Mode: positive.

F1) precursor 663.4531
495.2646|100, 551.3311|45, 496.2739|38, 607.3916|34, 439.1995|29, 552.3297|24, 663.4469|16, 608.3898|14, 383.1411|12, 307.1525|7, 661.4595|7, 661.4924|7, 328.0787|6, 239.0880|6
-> [M+H]+ of C42H63O4P; best candidate, uncertain: Tris(2,4-di-tert-butylphenyl)phosphate, CC(C)(C)c1ccc(OP(=O)(Oc2ccc(C(C)(C)C)cc2C(C)(C)C)Oc2ccc(C(C)(C)C)cc2C(C)(C)C)c(C(C)(C)C)c1. Observed at 783 s.

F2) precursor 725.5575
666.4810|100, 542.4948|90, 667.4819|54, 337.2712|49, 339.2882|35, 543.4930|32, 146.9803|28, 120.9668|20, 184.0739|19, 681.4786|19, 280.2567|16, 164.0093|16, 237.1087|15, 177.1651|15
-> Tentative composition C41H78N2O6P+. Observed at 752 s.

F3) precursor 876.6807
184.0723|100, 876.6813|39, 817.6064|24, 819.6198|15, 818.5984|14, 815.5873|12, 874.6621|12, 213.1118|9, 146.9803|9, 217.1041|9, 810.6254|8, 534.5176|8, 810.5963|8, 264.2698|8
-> Likely the lipid PC O-44:6 (C52H94NO7P, [M+H]+). Confidence 0.74. Observed at 787 s.
Annotated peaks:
213.1118: C11H17O4+
817.6064: C49H86O7P+ (loss of C3H9N)
876.6813: precursor

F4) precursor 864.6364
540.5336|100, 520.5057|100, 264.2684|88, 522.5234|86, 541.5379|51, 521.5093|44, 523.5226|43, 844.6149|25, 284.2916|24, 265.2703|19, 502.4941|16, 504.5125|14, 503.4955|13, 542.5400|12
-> Likely formula C46H89NO13 ([M+H]+, ion C46H90NO13+). Observed at 739 s.

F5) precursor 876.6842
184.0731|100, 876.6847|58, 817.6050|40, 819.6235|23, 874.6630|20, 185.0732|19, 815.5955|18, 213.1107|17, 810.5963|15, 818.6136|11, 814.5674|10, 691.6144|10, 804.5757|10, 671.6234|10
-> A weak lead: PC O-44:6, C52H94NO7P, [M+H]+. This scan alone may not settle the call. Confidence 0.69. Observed at 786 s.
Annotated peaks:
213.1107: C11H17O4+
819.6235: C49H88O7P+ (loss of C3H7N)
876.6847: precursor

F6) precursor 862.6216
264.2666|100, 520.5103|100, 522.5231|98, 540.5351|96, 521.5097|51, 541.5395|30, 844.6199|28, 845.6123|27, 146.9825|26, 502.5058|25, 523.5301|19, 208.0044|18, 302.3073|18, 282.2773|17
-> Ion formula C46H88NO13+; adduct and structure open. Observed at 749 s.

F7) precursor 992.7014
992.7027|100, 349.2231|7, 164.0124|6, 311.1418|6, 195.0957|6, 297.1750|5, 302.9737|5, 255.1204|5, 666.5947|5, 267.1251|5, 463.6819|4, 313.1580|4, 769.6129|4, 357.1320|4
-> A weak lead: Hex2Cer 42:3;O2, C54H99NO13, [M+Na]+. This ion alone may not settle the call. Confidence 0.58. Observed at 737 s.
Annotated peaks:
255.1204: C11H20NaO5+
267.1251: C17H17NO2+•
311.1418: C23H19O+
313.1580: C23H21O+
349.2231: C20H31NO4+•
357.1320: C20H21O6+
666.5947: C45H78O3+•
769.6129: C43H86NaO9+
992.7027: precursor

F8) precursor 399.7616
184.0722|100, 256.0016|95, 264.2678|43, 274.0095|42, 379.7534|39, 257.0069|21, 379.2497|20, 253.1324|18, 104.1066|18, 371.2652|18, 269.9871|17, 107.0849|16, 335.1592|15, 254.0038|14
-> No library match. No formula scored well. Fragments with one fitting formula: 107.0849 C8H11+, 104.1066 C5H14NO+. Possible markers: 104.1066 (choline). Observed at 804 s.

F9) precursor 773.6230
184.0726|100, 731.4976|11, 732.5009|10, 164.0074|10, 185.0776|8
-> A weak lead: PC O-36:2, C44H86NO7P, [M+H]+. What was isolated is the M+1 isotope of that ion. Confidence 0.69. Observed at 774 s.

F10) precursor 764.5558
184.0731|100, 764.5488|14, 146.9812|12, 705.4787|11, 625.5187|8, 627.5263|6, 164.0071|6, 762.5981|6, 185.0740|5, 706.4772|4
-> Tentative composition C42H80NNaO7P+. Confidence 0.50. Observed at 754 s.
Annotated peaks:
146.9812: C2H5NaO4P+
164.0071: C2H8NNaO4P+
625.5187: C41H69O4+ (loss of CH11NNaO3P)
764.5488: precursor

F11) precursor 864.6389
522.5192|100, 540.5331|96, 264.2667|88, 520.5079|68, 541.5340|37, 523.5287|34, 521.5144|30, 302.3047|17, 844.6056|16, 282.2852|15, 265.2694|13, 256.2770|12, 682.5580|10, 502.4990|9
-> Ion formula C46H90NO13+; adduct and structure open. Observed at 748 s.

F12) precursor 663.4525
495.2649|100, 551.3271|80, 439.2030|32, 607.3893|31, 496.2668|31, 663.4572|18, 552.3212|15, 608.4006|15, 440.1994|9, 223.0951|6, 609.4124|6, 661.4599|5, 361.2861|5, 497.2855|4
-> [M+H]+ of C42H63O4P; best candidate, uncertain: Tris(2,4-di-tert-butylphenyl)phosphate, CC(C)(C)c1ccc(OP(=O)(Oc2ccc(C(C)(C)C)cc2C(C)(C)C)Oc2ccc(C(C)(C)C)cc2C(C)(C)C)c(C(C)(C)C)c1. Class: Organic phosphoric acids and derivatives. Confidence 0.60. Observed at 784 s.
Candidates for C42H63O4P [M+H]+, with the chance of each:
Tris(2,4-di-tert-butylphenyl)phosphate, CC(C)(C)c1ccc(OP(=O)(Oc2ccc(C(C)(C)C)cc2C(C)(C)C)Oc2ccc(C(C)(C)C)cc2C(C)(C)C)c(C(C)(C)C)c1, p=60%
none of these, p=40%
Annotated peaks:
361.2861: C20H42O3P+
439.2030: C26H32O4P+
495.2649: C30H40O4P+ (loss of C12H24)
551.3271: C34H48O4P+ (loss of C8H16)
607.3893: C38H56O4P+ (loss of C4H8)
663.4572: precursor

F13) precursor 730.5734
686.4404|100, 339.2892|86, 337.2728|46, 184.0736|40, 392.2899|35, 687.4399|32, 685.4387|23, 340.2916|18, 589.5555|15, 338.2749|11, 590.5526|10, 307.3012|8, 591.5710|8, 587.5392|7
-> Ion formula C41H81NO7P+; adduct and structure open. Observed at 790 s.

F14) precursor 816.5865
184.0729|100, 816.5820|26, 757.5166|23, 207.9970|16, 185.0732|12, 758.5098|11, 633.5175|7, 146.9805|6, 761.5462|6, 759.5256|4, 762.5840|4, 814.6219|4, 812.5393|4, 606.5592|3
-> Tentative composition C46H84NNaO7P+. Class: Glycerophospholipids. Confidence 0.85. Observed at 755 s.
Annotated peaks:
146.9805: C2H5NaO4P+
207.9970: C3H8NNaO6P+
758.5098: C42H74NNaO7P+ (loss of C4H10)
761.5462: C45H78O7P+ (loss of CH6NNa)
816.5820: precursor

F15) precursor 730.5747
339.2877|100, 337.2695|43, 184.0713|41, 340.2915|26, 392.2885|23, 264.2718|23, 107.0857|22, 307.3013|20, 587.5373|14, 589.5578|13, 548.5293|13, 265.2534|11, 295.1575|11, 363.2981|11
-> Ion formula C41H81NO7P+; adduct and structure open. This scan alone may not settle the call. Observed at 767 s.

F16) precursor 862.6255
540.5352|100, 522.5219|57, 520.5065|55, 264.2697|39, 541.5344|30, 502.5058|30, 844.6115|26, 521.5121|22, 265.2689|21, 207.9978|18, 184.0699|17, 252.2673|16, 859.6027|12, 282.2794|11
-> A weak lead: Hex2Cer 34:1;O2, C46H87NO13, [M+H]+. This scan alone may not settle the call. Confidence 0.62. Observed at 753 s.
Annotated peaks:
252.2673: C17H34N+
282.2794: C18H36NO+
520.5065: C34H66NO2+
522.5219: C34H68NO2+
540.5352: C34H70NO3+
541.5344: C38H69O+
844.6115: C46H86NO12+ (loss of H2O)

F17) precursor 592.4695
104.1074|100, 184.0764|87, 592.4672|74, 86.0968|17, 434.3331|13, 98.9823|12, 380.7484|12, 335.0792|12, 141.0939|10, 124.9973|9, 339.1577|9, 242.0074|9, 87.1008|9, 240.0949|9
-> Tentative composition C32H67NO6P+. Observed at 799 s.

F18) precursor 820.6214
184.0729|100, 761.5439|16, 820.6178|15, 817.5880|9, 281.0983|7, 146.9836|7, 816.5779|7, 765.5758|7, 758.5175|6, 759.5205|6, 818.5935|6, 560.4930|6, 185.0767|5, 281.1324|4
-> A weak lead: PC O-40:6, C48H86NO7P, [M+H]+. This scan alone may not settle the call. Confidence 0.69. Observed at 764 s.
Annotated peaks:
146.9836: C4H4O4P+
761.5439: C45H78O7P+ (loss of C3H9N)
765.5758: C45H82O7P+ (loss of C3H5N)
820.6178: precursor

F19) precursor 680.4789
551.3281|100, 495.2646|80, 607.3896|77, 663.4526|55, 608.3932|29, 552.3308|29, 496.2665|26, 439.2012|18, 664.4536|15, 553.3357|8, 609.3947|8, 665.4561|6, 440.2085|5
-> [M+NH4]+ of C42H63O4P; best candidate, uncertain: Tris(2,4-di-tert-butylphenyl)phosphate, CC(C)(C)c1ccc(OP(=O)(Oc2ccc(C(C)(C)C)cc2C(C)(C)C)Oc2ccc(C(C)(C)C)cc2C(C)(C)C)c(C(C)(C)C)c1. Class: Organic phosphoric acids and derivatives. Confidence 0.63. Observed at 784 s.
Candidates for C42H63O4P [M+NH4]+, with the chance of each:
Tris(2,4-di-tert-butylphenyl)phosphate, CC(C)(C)c1ccc(OP(=O)(Oc2ccc(C(C)(C)C)cc2C(C)(C)C)Oc2ccc(C(C)(C)C)cc2C(C)(C)C)c(C(C)(C)C)c1, p=63%
none of these, p=37%
Annotated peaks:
439.2012: C26H32O4P+
495.2646: C30H40O4P+ (loss of C12H27N)
551.3281: C34H48O4P+ (loss of C8H19N)
607.3896: C38H56O4P+ (loss of C4H11N)
663.4526: C42H64O4P+ (loss of NH3)

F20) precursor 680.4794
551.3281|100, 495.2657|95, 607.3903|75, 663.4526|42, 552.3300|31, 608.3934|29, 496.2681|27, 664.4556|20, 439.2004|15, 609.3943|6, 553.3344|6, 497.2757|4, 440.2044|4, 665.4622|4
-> [M+NH4]+ of C42H63O4P; best candidate, uncertain: Tris(2,4-di-tert-butylphenyl)phosphate, CC(C)(C)c1ccc(OP(=O)(Oc2ccc(C(C)(C)C)cc2C(C)(C)C)Oc2ccc(C(C)(C)C)cc2C(C)(C)C)c(C(C)(C)C)c1. Class: Organic phosphoric acids and derivatives. Confidence 0.63. Observed at 788 s.
Candidates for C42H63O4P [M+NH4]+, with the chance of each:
Tris(2,4-di-tert-butylphenyl)phosphate, CC(C)(C)c1ccc(OP(=O)(Oc2ccc(C(C)(C)C)cc2C(C)(C)C)Oc2ccc(C(C)(C)C)cc2C(C)(C)C)c(C(C)(C)C)c1, p=63%
none of these, p=37%
Annotated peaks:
495.2657: C30H40O4P+ (loss of C12H27N)
551.3281: C34H48O4P+ (loss of C8H19N)
607.3903: C38H56O4P+ (loss of C4H11N)
663.4526: C42H64O4P+ (loss of NH3)

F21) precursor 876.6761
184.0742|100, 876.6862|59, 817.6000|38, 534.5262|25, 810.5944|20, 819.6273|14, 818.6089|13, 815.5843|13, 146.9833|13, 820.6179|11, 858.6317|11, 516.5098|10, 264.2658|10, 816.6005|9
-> Tentative composition C50H96NNaO7P+. This ion alone may not settle the call. Observed at 753 s.

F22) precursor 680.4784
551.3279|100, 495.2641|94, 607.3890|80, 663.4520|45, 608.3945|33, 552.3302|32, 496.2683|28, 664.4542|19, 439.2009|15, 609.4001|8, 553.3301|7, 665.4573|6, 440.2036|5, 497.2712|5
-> [M+NH4]+ of C42H63O4P; best candidate, uncertain: Tris(2,4-di-tert-butylphenyl)phosphate, CC(C)(C)c1ccc(OP(=O)(Oc2ccc(C(C)(C)C)cc2C(C)(C)C)Oc2ccc(C(C)(C)C)cc2C(C)(C)C)c(C(C)(C)C)c1. Class: Organic phosphoric acids and derivatives. Confidence 0.63. Observed at 786 s.
Candidates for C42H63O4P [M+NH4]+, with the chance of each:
Tris(2,4-di-tert-butylphenyl)phosphate, CC(C)(C)c1ccc(OP(=O)(Oc2ccc(C(C)(C)C)cc2C(C)(C)C)Oc2ccc(C(C)(C)C)cc2C(C)(C)C)c(C(C)(C)C)c1, p=63%
none of these, p=37%
Annotated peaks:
495.2641: C30H40O4P+ (loss of C12H27N)
551.3279: C34H48O4P+ (loss of C8H19N)
607.3890: C38H56O4P+ (loss of C4H11N)
663.4520: C42H64O4P+ (loss of NH3)

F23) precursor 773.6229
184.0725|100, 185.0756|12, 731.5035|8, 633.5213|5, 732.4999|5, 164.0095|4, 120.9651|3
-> Likely the lipid PC O-36:2 (C44H86NO7P, [M+H]+). What was isolated is the M+1 isotope of that ion. Confidence 0.71. Observed at 769 s.

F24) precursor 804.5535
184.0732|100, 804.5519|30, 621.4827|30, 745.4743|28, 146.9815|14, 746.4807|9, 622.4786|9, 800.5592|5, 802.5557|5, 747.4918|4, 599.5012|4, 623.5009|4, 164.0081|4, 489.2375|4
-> Likely formula C46H78NO8P ([M+H]+, ion C46H79NO8P+). Class: Glycerophospholipids. This scan alone may not settle the call. Confidence 0.83. Observed at 787 s.
Annotated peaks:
599.5012: C39H67O4+
621.4827: C34H70O7P+ (loss of C12H9NO)
622.4786: C33H69NO7P+ (loss of C13H10O)
804.5519: precursor

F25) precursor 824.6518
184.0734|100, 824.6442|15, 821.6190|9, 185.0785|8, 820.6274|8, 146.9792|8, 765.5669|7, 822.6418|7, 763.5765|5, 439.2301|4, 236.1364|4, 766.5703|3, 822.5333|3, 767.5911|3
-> Likely formula C48H90NO7P ([M+H]+, ion C48H91NO7P+). Class: Glycerophospholipids. This scan alone may not settle the call. Confidence 0.90. Observed at 736 s.

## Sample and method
Organism: Homo sapiens
Instrument: maXis
Preparation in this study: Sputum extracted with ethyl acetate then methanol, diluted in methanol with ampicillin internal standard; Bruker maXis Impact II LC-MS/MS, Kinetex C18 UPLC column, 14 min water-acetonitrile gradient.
Clinical group: cystic fibrosis
Method: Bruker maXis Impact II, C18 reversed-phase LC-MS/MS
Extract: ethyl acetate and methanol
Material: sputum
Data set: Longitudinal CF Sputum Samples
Repository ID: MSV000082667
